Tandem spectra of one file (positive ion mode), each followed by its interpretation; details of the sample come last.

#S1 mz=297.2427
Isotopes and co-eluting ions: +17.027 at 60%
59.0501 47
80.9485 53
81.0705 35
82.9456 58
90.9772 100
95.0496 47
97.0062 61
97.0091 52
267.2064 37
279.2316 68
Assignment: Best ion formula, uncertain: C18H33O3+. It comes off at 100 s. Collision energy 27.5.

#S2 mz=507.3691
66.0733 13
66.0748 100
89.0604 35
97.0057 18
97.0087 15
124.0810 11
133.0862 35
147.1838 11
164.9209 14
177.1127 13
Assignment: Low-mass fragments fit 89.0604 C4H9O2+. No formula scored well. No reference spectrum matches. It comes off at 99 s. Collision energy 27.5.

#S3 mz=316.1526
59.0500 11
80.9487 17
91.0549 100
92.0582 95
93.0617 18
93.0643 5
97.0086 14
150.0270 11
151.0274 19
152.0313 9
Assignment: Low-mass fragments fit 91.0549 C7H7+, 59.0500 C3H7O+. No formula scored well. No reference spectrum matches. It comes off at 99 s. Collision energy 27.5.

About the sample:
Species: Homo sapiens
Mass spectrometer: Thermo Q Exactive Orbitrap
Run details: strain: TERT-hWA; extract: hexane phase; treatment: adipogenic differentiation cocktail; material: Adipocyte spheroids; method: hexane phase; reversed phase C18; positive mode; time: day 12
Study: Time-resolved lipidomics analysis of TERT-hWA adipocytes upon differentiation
